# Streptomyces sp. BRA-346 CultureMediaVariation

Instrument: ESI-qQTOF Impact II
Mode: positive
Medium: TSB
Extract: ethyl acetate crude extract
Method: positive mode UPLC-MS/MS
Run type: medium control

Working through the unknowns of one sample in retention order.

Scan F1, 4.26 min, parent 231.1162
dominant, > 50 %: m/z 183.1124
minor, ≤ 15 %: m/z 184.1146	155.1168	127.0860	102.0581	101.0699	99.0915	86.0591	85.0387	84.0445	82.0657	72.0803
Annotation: [M+H]+ of C10H18N2O2S; probably 3-(2-methylsulfanylethyl)-6-propan-2-ylpiperazine-2,5-dione, CSCCC1NC(=O)C(C(C)C)NC1=O or a near isomer. Class: Carboximidic acids and derivatives. Estimated probability 0.72.
Fragment ions: 127.0860 C6H11N2O+ (loss of C4H8OS); 183.1124 C9H15N2O2+ (loss of CH4S)
Chance of each structure for C10H18N2O2S [M+H]+: 3-(2-methylsulfanylethyl)-6-propan-2-ylpiperazine-2,5-dione, CSCCC1NC(=O)C(C(C)C)NC1=O 0.72; other 0.28

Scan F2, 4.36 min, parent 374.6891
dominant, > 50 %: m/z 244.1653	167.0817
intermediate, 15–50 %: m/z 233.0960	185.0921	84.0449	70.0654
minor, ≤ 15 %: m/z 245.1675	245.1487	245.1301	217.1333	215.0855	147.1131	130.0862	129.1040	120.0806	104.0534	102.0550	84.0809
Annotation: Low-mass fragments fit 167.0817 C8H11N2O2+, 147.1131 C6H15N2O2+, 130.0862 C6H12NO2+, 120.0806 C8H10N+, 102.0550 C4H8NO2+, 84.0809 C5H10N+, 84.0449 C4H6NO+, 70.0654 C4H8N+. Commonly read as 84.0449 (glutamate or glutamine fragment), 70.0654 (proline immonium), though other structures fit.

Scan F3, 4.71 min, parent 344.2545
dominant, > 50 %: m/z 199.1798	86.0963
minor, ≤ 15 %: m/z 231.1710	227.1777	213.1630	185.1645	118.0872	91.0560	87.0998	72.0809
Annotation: Tentatively Val-Leu-Ile, CCC(C)C(NC(=O)C(CC(C)C)NC(=O)C(N)C(C)C)C(=O)O or a related isomer (C17H33N3O4, [M+H]+). Estimated probability 0.50.
Fragment ions: 72.0809 C4H10N+; 86.0963 C5H12N+; 185.1645 C10H21N2O+ (loss of C7H13NO3); 199.1798 C11H23N2O+ (loss of C6H11NO3)

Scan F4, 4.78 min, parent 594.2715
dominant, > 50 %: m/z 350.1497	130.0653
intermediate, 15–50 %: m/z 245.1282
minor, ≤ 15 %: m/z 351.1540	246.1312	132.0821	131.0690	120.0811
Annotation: Tentatively O=C1NC(Cc2cccc(O)c2)C(=O)N2CCCC2C(=O)NC(Cc2ccccc2)C(=O)NC1Cc1c[nH]c2ccccc12 or a related isomer (C34H35N5O5, [M+H]+). Estimated probability 0.52.
Fragment ions: 130.0653 C9H8N+; 245.1282 C14H17N2O2+; 350.1497 C20H20N3O3+

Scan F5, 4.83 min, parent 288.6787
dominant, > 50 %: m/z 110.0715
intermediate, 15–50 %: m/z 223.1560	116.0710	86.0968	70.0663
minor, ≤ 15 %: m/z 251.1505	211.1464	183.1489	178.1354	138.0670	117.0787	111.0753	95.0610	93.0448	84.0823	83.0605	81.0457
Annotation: Low-mass fragments fit 86.0968 C5H12N+. Commonly read as 86.0968 (leucine or isoleucine immonium), though other structures fit.

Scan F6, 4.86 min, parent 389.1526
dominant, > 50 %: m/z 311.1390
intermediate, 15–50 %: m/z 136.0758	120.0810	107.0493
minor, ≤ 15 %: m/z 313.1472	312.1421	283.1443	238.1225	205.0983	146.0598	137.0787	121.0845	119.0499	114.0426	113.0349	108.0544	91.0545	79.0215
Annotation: Ranked ion formulas (unconfirmed): C20H25N2O4S+ (score 0.88, explains 93%). The first would be C20H24N2O4S as [M+H]+. Under C20H25N2O4S+: peaks explained: 311.1390 C18H19N2O3+, 136.0758 C8H10NO+, 120.0810 C8H10N+, 107.0493 C7H7O+, 91.0545 C7H7+, 79.0215 C2H7OS+.

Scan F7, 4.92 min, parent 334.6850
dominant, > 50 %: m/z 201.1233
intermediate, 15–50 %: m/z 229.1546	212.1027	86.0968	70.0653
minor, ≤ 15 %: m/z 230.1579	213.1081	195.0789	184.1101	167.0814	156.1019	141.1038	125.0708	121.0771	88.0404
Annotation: Low-mass fragments fit 86.0968 C5H12N+, 70.0653 C4H8N+. Commonly read as 86.0968 (leucine or isoleucine immonium), 70.0653 (proline immonium), though other structures fit.

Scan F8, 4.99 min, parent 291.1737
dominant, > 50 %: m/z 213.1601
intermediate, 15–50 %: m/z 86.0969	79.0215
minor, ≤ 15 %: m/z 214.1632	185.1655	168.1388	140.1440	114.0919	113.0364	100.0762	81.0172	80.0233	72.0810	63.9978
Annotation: Ranked ion formulas (unconfirmed): C13H27N2O3S+ (score 0.83, explains 92%). The first would be C13H26N2O3S as [M+H]+. Under C13H27N2O3S+: peaks explained: 213.1601 C11H21N2O2+, 185.1655 C10H21N2O+, 140.1440 C9H18N+, 86.0969 C5H12N+, 79.0215 C2H7OS+, 72.0810 C4H10N+.
